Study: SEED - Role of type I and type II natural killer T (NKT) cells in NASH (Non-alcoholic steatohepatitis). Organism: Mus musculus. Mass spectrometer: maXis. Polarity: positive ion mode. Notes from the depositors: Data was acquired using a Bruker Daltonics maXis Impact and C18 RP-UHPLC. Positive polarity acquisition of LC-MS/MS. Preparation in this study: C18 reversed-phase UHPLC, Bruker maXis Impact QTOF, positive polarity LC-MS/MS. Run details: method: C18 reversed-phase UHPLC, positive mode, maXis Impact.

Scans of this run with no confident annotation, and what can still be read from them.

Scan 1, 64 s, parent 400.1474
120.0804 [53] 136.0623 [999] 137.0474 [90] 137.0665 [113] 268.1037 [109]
Tentatively Nc1ncnc2c1ncn2C1OC(COC2OC(CO)C(O)C2O)C(O)C1O or a related isomer (C15H21N5O8, [M+H]+). Class: Purine nucleosides. (p = 0.51).
Peaks:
- 120.0804: C8H10N+
- 136.0623: C5H6N5+
Possible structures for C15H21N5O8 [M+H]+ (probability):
- Nc1ncnc2c1ncn2C1OC(COC2OC(CO)C(O)C2O)C(O)C1O, p=27%
- Nc1ncnc2c1ncn2C1OC(CO)C(OC2OC(CO)C(O)C2O)C1O, p=18%
- Nc1ncnc2c1ncn2C1OC(CO)C(O)C1OC1OC(CO)C(O)C1O, p=11%
- Nc1ncnc2c1ncn2C1OC(COC2OCC(O)C(O)C2O)C(O)C1O, p=4%
- OCC1OC(Nc2ncnc3c2ncn3C2OC(CO)C(O)C2O)C(O)C1O, p=4%
- not listed, p=36%

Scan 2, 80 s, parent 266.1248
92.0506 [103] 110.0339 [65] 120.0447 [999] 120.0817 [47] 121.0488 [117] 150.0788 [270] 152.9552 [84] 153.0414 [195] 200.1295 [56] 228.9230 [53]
Unknown.

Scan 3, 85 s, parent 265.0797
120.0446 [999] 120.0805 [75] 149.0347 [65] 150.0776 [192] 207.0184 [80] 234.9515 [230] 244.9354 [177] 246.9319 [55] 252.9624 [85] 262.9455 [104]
By mass alone: 150.0776 C6H8N5+, 120.0805 C8H10N+.

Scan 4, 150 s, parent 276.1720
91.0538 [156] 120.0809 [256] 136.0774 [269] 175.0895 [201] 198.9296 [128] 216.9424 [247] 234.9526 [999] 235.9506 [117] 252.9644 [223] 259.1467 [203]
Tentative composition C15H22N3O2+. A better scan would help confirm this. Some main peaks are unassigned, so the spectrum may be mixed.

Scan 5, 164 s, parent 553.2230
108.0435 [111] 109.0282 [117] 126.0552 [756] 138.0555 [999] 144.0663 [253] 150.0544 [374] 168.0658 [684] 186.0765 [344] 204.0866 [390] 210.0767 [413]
C22H37N2O14+; most likely C22H36N2O14 as [M+H]+. No structure assigned. (p = 0.79).
Peaks:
- 109.0282: C6H5O2+
- 126.0552: C6H8NO2+
- 138.0555: C7H8NO2+
- 144.0663: C6H10NO3+
- 150.0544: C8H8NO2+
- 168.0658: C8H10NO3+
- 186.0765: C8H12NO4+
- 204.0866: C8H14NO5+
- 210.0767: C10H12NO4+
Possible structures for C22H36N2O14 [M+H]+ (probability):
- COC(=O)C(C)OC1C(NC(C)=O)C(O)OC(COC(C)=O)C1OC1OC(CO)C(O)C(O)C1NC(C)=O (in silico), p=15%
- not listed, p=85%

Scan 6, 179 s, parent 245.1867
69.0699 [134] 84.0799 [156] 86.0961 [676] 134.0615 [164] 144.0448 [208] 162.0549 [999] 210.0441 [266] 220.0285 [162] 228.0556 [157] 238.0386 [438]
Composition C12H25N2O3+; not identified further. A better scan would help confirm this. Some main peaks are unassigned, so the spectrum may be mixed.

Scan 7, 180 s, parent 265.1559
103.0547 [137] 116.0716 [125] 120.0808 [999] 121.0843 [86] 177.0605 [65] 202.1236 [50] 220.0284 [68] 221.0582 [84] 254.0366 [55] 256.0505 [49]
C14H21N2O3+; most likely C14H20N2O3 as [M+H]+. No structure assigned. (p = 0.86).
Peaks:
- 103.0547: C8H7+
- 116.0716: C5H10NO2+
- 120.0808: C8H10N+
- 202.1236: C13H16NO+

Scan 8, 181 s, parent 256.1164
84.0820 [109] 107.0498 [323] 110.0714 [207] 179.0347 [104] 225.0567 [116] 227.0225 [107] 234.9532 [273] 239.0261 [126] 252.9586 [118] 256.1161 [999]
By mass alone: 110.0714 C5H8N3+. Possible markers: 110.0714 (histidine immonium).

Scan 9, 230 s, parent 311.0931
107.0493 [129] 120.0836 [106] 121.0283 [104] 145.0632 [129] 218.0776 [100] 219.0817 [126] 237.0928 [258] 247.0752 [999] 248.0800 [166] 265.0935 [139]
Tentative composition C18H15O5+. A better scan would help confirm this. (p = 0.72).
Peaks:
- 107.0493: C7H7O+
- 121.0283: C7H5O2+
- 219.0817: C16H11O+
- 247.0752: C17H11O2+

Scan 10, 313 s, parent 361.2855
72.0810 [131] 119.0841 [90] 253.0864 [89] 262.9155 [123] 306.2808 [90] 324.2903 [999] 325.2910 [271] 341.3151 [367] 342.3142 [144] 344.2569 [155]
Tentative composition C22H37N2O2+. Another ion of the same compound would help confirm this. Some main peaks are unassigned, so the spectrum may be mixed.

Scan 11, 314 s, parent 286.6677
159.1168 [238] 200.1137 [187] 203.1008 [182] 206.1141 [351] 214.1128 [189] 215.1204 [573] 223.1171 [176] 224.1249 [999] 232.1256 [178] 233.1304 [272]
Not annotated.

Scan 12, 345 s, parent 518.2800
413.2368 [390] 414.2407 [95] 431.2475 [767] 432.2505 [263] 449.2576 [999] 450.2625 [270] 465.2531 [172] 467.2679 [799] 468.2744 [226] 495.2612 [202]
Candidate ion formulas, none certain: C25H44NO8S+ (75% of fragment height).

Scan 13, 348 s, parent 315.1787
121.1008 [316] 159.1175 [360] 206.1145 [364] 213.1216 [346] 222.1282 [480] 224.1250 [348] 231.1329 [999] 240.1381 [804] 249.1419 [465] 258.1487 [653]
By mass alone: 159.1175 C12H15+, 121.1008 C9H13+.

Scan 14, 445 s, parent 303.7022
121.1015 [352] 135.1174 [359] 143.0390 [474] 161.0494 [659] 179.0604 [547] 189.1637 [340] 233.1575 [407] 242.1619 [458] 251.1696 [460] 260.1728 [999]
Unknown.

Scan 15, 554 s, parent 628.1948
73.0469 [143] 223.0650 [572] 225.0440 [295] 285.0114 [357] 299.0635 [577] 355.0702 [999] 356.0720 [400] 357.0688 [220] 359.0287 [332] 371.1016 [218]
Reads as siloxane background ion. (p = 0.95)

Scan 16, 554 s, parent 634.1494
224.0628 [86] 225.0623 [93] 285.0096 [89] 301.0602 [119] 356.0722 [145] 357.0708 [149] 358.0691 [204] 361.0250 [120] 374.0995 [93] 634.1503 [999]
No annotation.

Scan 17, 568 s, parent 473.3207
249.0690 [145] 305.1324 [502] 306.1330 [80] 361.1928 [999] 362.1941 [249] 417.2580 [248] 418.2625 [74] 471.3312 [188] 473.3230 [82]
C29H46O3P+; most likely C29H45O3P as [M+H]+. No structure assigned.

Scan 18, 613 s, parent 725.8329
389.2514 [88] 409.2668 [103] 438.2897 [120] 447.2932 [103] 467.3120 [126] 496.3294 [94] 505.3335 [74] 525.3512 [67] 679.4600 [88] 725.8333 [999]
Not annotated.

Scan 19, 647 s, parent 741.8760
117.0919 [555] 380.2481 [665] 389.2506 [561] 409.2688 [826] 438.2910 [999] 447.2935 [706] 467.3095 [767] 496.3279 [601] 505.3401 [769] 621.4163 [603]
By mass alone: 117.0919 C6H13O2+.

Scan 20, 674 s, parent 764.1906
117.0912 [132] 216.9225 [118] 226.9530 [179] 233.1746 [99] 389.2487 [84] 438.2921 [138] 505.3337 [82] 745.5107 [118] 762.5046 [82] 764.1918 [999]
By mass alone: 117.0912 C6H13O2+.

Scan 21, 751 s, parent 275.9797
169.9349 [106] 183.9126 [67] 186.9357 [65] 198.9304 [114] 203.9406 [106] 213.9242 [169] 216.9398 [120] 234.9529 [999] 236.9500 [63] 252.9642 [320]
Reads as inorganic or metal-containing ion. (p = 0.80)
